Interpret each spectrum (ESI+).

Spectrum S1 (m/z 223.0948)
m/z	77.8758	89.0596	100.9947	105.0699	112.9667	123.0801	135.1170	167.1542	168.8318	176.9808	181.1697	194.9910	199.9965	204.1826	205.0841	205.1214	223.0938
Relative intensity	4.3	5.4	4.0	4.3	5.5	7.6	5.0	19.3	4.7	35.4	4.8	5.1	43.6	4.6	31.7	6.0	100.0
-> The ion is C10H16NaO4+. A better scan would help confirm this. It comes off at 411 s.

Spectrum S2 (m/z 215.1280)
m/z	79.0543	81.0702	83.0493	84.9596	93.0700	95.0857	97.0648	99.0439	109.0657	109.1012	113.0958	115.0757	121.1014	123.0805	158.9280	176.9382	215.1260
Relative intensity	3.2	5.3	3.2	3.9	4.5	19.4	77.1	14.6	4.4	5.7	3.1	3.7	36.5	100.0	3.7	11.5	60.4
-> Tentative formulas, best first: C11H19O4+ (score 0.89, explains 87%). The first would be C11H18O4 as [M+H]+. Under C11H19O4+: main product ions: 123.0805 C8H11O+, 121.1014 C9H13+, 109.1012 C8H13+, 109.0657 C7H9O+, 99.0439 C5H7O2+, 97.0648 C6H9O+, 95.0857 C7H11+, 93.0700 C7H9+, 81.0702 C6H9+. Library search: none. It comes off at 423 s.

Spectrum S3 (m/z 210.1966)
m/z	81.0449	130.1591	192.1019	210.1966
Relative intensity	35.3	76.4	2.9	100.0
assignment	C4H5N2+	C8H20N+ (loss of C4H4N2)	-	precursor
-> C12H24N3+; most likely C12H23N3 as [M+H]+. No structure assigned. Estimated probability 0.81. It comes off at 416 s.
Chance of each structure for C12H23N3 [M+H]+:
  N-(1H-pyrazol-4-ylmethyl)octan-1-amine, CCCCCCCCNCc1cn[nH]c1, p=0.18
  N-(1H-imidazol-5-ylmethyl)octan-1-amine, CCCCCCCCNCc1cnc[nH]1, p=0.06
  N-(1H-imidazol-5-ylmethyl)-N-methylheptan-1-amine, CCCCCCCN(C)Cc1cnc[nH]1, p=0.04
  other, p=0.72

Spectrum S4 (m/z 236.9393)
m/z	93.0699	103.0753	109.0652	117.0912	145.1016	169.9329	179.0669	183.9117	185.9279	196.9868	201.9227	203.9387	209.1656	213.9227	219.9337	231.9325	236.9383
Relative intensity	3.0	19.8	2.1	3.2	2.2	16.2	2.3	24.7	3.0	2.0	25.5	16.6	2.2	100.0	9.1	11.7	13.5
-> Reads as inorganic or metal-containing ion. Estimated probability 0.80. It comes off at 406 s.

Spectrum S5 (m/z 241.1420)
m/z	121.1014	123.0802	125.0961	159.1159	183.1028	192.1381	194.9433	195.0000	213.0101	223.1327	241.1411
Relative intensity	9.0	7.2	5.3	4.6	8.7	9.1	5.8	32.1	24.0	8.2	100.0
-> Mass differences fit H2O to 223.1327. Low-mass fragments fit 125.0961 C8H13O+, 121.1014 C9H13+. No confident formula. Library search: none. It comes off at 400 s.

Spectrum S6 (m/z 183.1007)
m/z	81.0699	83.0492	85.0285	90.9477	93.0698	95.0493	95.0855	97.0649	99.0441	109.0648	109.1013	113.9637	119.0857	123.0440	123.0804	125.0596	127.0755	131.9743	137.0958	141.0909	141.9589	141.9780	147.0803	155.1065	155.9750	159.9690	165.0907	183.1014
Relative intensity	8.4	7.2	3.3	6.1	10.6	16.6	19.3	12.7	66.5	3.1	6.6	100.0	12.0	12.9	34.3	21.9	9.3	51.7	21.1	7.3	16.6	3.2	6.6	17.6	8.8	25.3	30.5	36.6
assignment	C6H9+	C5H7O+	-	-	C7H9+ (loss of C3H6O3)	C6H7O+ (loss of C4H8O2)	C7H11+ (loss of C3H4O3)	C6H9O+ (loss of C4H6O2)	C5H7O2+ (loss of C5H8O)	-	C8H13+ (loss of C2H2O3)	-	C9H11+ (loss of CH2O2 + H2O)	C7H7O2+ (loss of C3H8O)	C8H11O+ (loss of C2H4O2)	C7H9O2+ (loss of C3H6O)	C7H11O2+ (loss of C3H4O)	-	C9H13O+ (loss of CH2O2)	C8H13O2+ (loss of C2H2O)	-	-	C10H11O+ (loss of 2 H2O)	C9H15O2+ (loss of CO)	-	-	C10H13O2+ (loss of H2O)	precursor
-> C10H15O3+; most likely C10H14O3 as [M+H]+. No structure assigned. Estimated probability 0.82. It comes off at 364 s.

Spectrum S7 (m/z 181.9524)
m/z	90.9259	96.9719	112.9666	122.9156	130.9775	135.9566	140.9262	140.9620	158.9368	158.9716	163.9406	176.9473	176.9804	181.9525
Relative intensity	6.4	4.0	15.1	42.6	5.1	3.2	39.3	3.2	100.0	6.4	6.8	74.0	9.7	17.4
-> Reads as inorganic or metal-containing ion. Estimated probability 0.80. It comes off at 284 s.

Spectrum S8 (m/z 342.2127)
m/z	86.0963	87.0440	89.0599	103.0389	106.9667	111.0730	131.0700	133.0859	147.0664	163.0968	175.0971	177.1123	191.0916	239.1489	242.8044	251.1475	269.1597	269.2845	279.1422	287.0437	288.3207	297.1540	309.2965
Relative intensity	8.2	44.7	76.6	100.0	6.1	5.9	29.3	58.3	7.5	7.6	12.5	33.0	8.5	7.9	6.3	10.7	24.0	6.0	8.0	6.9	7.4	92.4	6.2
assignment	-	C4H7O2+	C4H9O2+	C4H7O3+	-	-	C6H11O3+	C6H13O3+	-	C7H15O4+	C8H15O4+	C8H17O4+	-	C10H23O6+	-	-	C11H25O7+ (loss of C3H7NO)	-	-	-	-	C12H25O8+ (loss of C2H7N)	-
-> Tentatively CCOC(=O)COCCOCCOCCOCCOCCO or a related isomer (C14H28O8, [M+NH4]+). Estimated probability 0.51. It comes off at 398 s.
Chance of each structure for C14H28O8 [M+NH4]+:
  CCOC(=O)COCCOCCOCCOCCOCCO, p=0.42
  other, p=0.58

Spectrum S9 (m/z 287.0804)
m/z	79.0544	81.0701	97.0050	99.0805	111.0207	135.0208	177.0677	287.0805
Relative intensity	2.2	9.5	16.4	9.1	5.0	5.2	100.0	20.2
assignment	-	C6H9+	CH6O3P+	C6H11O+	C2H8O3P+	C4H8O3P+	C7H14O3P+ (piece *CC1(CC)COP(C)(=O)OC1)	precursor
-> [M+H]+ of C9H20O6P2, probably CCC1(COP(C)(=O)OC)COP(C)(=O)OC1. Class: Organooxygen compounds. Estimated probability 0.78. It comes off at 399 s.
Chance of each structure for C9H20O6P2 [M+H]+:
  CCC1(COP(C)(=O)OC)COP(C)(=O)OC1, p=0.78
  other, p=0.22

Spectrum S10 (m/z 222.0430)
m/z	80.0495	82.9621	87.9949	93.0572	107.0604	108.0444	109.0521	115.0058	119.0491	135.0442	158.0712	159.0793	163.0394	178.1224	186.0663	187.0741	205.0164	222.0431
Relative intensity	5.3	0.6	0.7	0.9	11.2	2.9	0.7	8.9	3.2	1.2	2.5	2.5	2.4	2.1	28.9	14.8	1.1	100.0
assignment	C5H6N+	-	-	-	C6H7N2+	C6H6NO+	-	C4H4ClN2+	C8H7O+	-	C9H8N3+ (loss of CHClO)	-	-	-	C10H8N3O+ (loss of HCl)	C10H9N3O+•	-	precursor
-> C10H9ClN3O+; most likely C10H8ClN3O as [M+H]+. No structure assigned. Estimated probability 0.74. It comes off at 416 s.

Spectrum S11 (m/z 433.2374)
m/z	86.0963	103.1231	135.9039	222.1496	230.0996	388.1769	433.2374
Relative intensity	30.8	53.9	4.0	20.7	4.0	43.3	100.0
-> Low-mass fragments fit 103.1231 C5H15N2+, 86.0963 C5H12N+. Tentative formulas, best first: C20H37N2O6S+ (score 0.09, explains 93%). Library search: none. It comes off at 361 s.

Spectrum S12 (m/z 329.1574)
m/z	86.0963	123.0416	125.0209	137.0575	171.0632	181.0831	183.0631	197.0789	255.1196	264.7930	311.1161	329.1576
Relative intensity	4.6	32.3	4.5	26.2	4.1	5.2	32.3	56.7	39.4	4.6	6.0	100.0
assignment	-	C5H8NaO2+	C4H6NaO3+	C6H10NaO2+	C6H12NaO4+	C8H14NaO3+	C7H12NaO4+	C8H14NaO4+	C11H20NaO5+ (loss of C3H6O2)	-	-	precursor
-> C14H26NaO7+; most likely C14H26O7 as [M+Na]+. No structure assigned. Estimated probability 0.80. It comes off at 413 s.

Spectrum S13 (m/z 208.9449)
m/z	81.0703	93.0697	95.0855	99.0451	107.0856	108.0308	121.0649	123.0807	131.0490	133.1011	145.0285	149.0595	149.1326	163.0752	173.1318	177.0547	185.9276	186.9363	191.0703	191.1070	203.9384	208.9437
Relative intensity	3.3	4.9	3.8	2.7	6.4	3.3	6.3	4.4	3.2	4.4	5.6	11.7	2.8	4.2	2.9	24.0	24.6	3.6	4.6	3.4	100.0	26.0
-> Reads as inorganic or metal-containing ion. Estimated probability 0.80. It comes off at 296 s.

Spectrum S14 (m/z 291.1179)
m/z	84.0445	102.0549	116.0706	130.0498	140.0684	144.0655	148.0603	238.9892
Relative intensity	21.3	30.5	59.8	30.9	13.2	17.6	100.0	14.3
assignment	C4H6NO+	C4H8NO2+	C5H10NO2+	C5H8NO3+	-	C6H10NO3+	C5H10NO4+	-
-> Tentatively CC(O)C(=O)NC(C)C(=O)NC(CCC(=O)O)C(=O)O or a related isomer (C11H18N2O7, [M+H]+). Class: Carboxylic acids and derivatives. Estimated probability 0.68. It comes off at 361 s.
Chance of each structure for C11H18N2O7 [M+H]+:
  CC(O)C(=O)NC(C)C(=O)NC(CCC(=O)O)C(=O)O, p=0.68
  other, p=0.32

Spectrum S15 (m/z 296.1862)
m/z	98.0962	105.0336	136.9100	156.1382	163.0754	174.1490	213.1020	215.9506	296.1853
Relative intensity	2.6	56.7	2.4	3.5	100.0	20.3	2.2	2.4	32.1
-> Tentative formulas, best first: C16H26NO4+ (score 0.52, explains 85%). Under C16H26NO4+: fragment formulas: 174.1490 C9H20NO2+, 163.0754 C10H11O2+, 105.0336 C7H5O+. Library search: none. It comes off at 374 s.

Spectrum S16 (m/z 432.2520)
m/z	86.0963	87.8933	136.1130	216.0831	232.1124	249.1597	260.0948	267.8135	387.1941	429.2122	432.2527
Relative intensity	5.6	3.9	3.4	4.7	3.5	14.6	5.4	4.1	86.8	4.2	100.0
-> Mass differences fit C2H7N to 387.1941. Low-mass fragments fit 86.0963 C5H12N+. Tentative formulas, best first: C20H38N3O5S+ (score 0.21, explains 73%). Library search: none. It comes off at 352 s.

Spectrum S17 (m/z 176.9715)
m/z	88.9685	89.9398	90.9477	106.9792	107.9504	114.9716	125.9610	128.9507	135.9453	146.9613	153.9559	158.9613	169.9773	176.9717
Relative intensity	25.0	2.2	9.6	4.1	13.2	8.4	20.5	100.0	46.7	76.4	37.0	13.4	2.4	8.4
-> Reads as inorganic or metal-containing ion. Estimated probability 0.80. It comes off at 347 s.

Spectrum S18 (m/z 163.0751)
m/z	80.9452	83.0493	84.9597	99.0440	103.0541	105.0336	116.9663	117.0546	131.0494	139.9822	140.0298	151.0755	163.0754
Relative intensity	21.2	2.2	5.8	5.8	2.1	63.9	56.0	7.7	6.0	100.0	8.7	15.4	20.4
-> The ion is C10H11O2+. A better scan would help confirm this. Some main peaks are unassigned, so the spectrum may be mixed. It comes off at 378 s.

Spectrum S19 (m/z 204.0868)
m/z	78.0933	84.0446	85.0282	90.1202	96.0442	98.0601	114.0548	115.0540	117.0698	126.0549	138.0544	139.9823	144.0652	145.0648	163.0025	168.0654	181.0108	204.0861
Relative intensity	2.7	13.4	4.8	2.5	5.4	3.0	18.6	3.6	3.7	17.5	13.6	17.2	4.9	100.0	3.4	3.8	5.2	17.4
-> The ion is C8H14NO5+. It comes off at 346 s.
